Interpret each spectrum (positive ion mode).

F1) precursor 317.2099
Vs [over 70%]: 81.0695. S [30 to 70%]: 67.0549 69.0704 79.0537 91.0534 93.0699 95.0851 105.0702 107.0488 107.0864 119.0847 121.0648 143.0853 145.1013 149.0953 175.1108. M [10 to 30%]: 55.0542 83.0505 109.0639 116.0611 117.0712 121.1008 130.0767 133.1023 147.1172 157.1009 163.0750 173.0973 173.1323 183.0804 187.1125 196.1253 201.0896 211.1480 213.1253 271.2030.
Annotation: Likely formula C20H28O3 ([M+H]+, ion C20H29O3+). Estimated probability 0.86. RT = 8.2 min.
Peak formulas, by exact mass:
  211.1480 C16H19+
  196.1253 C15H16+•
  187.1125 C13H15O+
  173.1323 C13H17+
  163.0750 C10H11O2+
  157.1009 C12H13+
  149.0953 C10H13O+
  147.1172 C11H15+
  145.1013 C11H13+
  143.0853 C11H11+
  121.1008 C9H13+
  121.0648 C8H9O+
  119.0847 C9H11+
  116.0611 C9H8+•
  109.0639 C7H9O+
  107.0864 C8H11+
  107.0488 C7H7O+
  105.0702 C8H9+
  95.0851 C7H11+
  93.0699 C7H9+
  91.0534 C7H7+
  81.0695 C6H9+
  79.0537 C6H7+
  69.0704 C5H9+
  67.0549 C5H7+
  55.0542 C4H7+
Possible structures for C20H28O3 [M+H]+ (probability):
  C=CC1(C)CC2CCC3C(C)(C(=O)O)CCCC3(C)C2=CC1=O (6%)
  CC(C)c1ccc2c(c1)C(O)CC1C(C)(C(=O)O)CCCC21C (6%)
  hydroxyretinoate, CC(C=CC1=C(C)C(O)CCC1(C)C)=CC=CC(C)=CC(=O)O (3%)
  CC(C)C1=CC23CCC4C(C)(C)CCCC4(C2=CC1=O)C(O)O3 (3%)
  other (82%)

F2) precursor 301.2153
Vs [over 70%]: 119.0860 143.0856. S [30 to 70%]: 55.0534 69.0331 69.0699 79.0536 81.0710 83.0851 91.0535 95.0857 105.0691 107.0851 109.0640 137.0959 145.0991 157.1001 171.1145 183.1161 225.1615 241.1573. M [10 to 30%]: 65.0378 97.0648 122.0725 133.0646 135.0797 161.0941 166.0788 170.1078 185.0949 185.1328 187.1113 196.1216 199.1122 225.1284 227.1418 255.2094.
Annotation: Likely formula C20H28O2 ([M+H]+, ion C20H29O2+). Estimated probability 0.71. RT = 8.2 min.
Peak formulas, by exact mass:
  199.1122 C14H15O+
  187.1113 C13H15O+
  185.1328 C14H17+
  183.1161 C14H15+
  143.0856 C11H11+
  137.0959 C9H13O+
  135.0797 C9H11O+
  133.0646 C9H9O+
  122.0725 C8H10O+•
  119.0860 C9H11+
  109.0640 C7H9O+
  107.0851 C8H11+
  105.0691 C8H9+
  97.0648 C6H9O+
  95.0857 C7H11+
  91.0535 C7H7+
  83.0851 C6H11+
  79.0536 C6H7+
  69.0699 C5H9+
  69.0331 C4H5O+
  65.0378 C5H5+
  55.0534 C4H7+
Possible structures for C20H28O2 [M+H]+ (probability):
  4-oxoretinol, CC(C=CC1=C(C)C(=O)CCC1(C)C)=CC=CC(C)=CCO (16%)
  other (84%)

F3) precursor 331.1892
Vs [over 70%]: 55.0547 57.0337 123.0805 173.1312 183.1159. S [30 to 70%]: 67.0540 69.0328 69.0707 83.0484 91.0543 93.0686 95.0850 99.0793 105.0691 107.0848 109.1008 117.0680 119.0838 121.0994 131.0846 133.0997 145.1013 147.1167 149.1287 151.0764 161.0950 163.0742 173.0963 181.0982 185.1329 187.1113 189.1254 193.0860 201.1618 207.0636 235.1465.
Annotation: Likely formula C20H26O4 ([M+H]+, ion C20H27O4+). Estimated probability 0.77. RT = 8.2 min.
Peak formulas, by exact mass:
  193.0860 C11H13O3+
  187.1113 C13H15O+
  185.1329 C14H17+
  183.1159 C14H15+
  173.0963 C12H13O+
  151.0764 C9H11O2+
  147.1167 C11H15+
  145.1013 C11H13+
  123.0805 C8H11O+
  109.1008 C8H13+
  107.0848 C8H11+
  105.0691 C8H9+
  95.0850 C7H11+
  91.0543 C7H7+
  83.0484 C5H7O+
  69.0707 C5H9+
  69.0328 C4H5O+
  67.0540 C5H7+
  57.0337 C3H5O+
  55.0547 C4H7+

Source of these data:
Organism: Sandwithia guyanensis
Mass spectrometer: 6520 Quadrupole Time-of-Flight LC/MS
Study design: Untargeted LC-MS/MS profiling of a Sandwithia guyanensis bark extract and its chromatographic fractions. The runs are fractions of one extract, so no group comparison is designed.
Preparation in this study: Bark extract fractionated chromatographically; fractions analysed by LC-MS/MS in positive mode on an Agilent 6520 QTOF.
Sample: fraction: F13; material: bark
Study: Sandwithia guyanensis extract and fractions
